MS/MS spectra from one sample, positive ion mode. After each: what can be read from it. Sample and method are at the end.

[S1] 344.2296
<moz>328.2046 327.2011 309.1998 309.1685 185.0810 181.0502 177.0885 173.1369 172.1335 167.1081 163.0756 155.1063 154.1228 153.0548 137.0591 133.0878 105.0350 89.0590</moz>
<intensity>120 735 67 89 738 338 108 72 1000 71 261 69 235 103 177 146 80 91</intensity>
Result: Losses from the precursor: NH3 to 327.2011. Low-mass fragments fit 89.0590 C4H9O2+. Formula: undetermined. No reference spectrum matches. Elutes at 1.3 min.

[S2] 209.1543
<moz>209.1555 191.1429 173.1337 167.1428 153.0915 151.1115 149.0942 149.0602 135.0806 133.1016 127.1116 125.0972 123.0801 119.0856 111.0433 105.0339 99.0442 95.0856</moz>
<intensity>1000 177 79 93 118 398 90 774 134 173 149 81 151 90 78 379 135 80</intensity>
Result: Likely formula C13H20O2 ([M+H]+, ion C13H21O2+). Elutes at 1.4 min.
Peaks: 209.1555: C13H21O2+ precursor; 191.1429: C13H19O+; 173.1337: C13H17+; 167.1428: C11H19O+; 153.0915: C9H13O2+; 151.1115: C10H15O+; 135.0806: C9H11O+; 133.1016: C10H13+; 127.1116: C8H15O+; 125.0972: C8H13O+; 123.0801: C8H11O+; 119.0856: C9H11+; 111.0433: C6H7O2+; 105.0339: C7H5O+; 99.0442: C5H7O2+; 95.0856: C7H11+
Ranked candidates for C13H20O2 [M+H]+: 39% CC(=O)C=CC12OC1(C)CCCC2(C)C; 61% something else

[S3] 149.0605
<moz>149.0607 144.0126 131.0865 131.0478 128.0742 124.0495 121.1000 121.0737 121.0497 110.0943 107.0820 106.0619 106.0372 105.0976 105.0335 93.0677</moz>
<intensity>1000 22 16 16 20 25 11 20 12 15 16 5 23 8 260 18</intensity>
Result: Likely formula C9H8O2 ([M+H]+, ion C9H9O2+). Elutes at 1.5 min.
Peaks: 149.0607: C9H9O2+ precursor; 131.0478: C9H7O+; 105.0335: C7H5O+
Ranked candidates for C9H8O2 [M+H]+: 9% Vinyl benzoate, C=COC(=O)c1ccccc1; 7% Cinnamic acid, O=C(O)C=Cc1ccccc1; 84% something else

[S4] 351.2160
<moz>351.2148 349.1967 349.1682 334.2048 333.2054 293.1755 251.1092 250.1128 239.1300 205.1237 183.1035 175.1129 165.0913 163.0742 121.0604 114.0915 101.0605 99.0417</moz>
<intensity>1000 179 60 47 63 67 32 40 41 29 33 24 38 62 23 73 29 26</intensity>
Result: Losses from the precursor: H2O to 333.2054. Formula: undetermined. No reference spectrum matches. Elutes at 1.5 min.

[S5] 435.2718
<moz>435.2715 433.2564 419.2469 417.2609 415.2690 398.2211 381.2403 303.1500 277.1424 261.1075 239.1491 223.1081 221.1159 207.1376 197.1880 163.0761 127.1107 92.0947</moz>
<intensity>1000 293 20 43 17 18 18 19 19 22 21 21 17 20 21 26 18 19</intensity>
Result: Losses from the precursor: H2O to 417.2609. Formula: undetermined. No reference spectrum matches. Elutes at 1.6 min.

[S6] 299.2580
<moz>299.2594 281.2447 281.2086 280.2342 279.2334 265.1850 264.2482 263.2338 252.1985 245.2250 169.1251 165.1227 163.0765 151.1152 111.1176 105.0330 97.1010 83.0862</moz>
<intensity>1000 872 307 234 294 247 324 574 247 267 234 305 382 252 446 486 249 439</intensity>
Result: The ion is C18H35O3+. Elutes at 1.6 min.

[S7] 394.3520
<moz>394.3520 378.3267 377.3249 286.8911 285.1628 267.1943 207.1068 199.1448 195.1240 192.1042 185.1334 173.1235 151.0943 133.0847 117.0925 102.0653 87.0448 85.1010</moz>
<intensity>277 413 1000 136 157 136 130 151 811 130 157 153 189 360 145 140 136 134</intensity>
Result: Tentative composition C21H48NO5+. This ion alone may not settle the call. Elutes at 2.0 min.

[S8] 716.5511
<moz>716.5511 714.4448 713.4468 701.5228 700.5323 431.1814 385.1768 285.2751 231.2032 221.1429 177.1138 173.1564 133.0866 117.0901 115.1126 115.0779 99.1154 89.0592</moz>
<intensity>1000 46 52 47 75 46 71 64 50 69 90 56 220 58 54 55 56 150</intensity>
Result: Tentative composition C36H78NO12+. Elutes at 2.0 min.

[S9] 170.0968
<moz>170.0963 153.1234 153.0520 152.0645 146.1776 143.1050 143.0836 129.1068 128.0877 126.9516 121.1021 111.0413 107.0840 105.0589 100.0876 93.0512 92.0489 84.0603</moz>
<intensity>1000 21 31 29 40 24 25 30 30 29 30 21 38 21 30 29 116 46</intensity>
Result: Tentative composition C12H12N+. Possibly formed in the source. Elutes at 2.2 min.

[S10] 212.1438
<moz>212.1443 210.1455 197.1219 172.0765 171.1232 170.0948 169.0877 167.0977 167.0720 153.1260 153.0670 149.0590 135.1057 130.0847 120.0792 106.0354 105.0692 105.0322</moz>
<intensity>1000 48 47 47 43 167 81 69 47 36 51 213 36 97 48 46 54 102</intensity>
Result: Tentative composition C15H18N+. Elutes at 2.2 min.

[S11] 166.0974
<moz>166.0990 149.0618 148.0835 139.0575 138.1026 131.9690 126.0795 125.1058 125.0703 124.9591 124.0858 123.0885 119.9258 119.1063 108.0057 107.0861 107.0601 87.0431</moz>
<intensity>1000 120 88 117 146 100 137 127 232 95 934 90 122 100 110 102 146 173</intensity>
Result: Losses from the precursor: CO to 138.1026, C2H2O to 124.0858. Tentative formulas, best first: C8H12N3O+ 0.67. Top candidate: [M+H]+ of C8H11N3O. Assuming C8H12N3O+: peaks explained: 138.1026 C7H12N3+, 125.0703 C6H9N2O+, 124.0858 C6H10N3+, 107.0601 C6H7N2+. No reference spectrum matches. Elutes at 2.4 min.

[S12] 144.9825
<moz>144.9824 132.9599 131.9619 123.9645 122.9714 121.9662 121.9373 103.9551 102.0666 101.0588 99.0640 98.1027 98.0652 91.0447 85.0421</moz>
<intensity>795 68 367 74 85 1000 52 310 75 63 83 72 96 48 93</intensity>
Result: Reads as iron adduct ion (FeC3H7NO2+). This scan alone may not settle the call. Elutes at 2.4 min.

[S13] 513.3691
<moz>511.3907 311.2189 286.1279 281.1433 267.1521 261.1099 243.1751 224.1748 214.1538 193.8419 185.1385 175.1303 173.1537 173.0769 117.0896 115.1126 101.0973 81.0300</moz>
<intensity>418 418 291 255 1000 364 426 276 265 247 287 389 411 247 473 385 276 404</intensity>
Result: Low-mass fragments fit 101.0973 C6H13O+. Formula: undetermined. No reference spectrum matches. Elutes at 2.5 min.

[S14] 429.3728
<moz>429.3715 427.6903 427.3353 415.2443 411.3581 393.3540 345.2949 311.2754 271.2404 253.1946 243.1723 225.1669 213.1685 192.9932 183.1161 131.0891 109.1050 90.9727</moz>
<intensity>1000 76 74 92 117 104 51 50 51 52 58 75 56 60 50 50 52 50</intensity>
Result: Tentative composition C29H49O2+. Elutes at 2.7 min.

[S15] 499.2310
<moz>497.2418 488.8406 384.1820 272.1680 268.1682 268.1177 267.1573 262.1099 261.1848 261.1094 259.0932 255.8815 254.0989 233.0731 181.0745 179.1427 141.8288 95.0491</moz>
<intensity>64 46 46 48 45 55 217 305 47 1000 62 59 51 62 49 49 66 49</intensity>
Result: Tentative composition C26H36NaO8+. Elutes at 2.8 min.
Peaks: 261.1094: C13H18NaO4+; 259.0932: C13H16NaO4+; 179.1427: C12H19O+; 95.0491: C6H7O+

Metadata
Source: Homo sapiens
Acquired on: maXis (Bruker Daltonics maXis series)
Preparation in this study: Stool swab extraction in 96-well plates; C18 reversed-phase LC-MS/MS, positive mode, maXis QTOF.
This injection: material: human stool
Data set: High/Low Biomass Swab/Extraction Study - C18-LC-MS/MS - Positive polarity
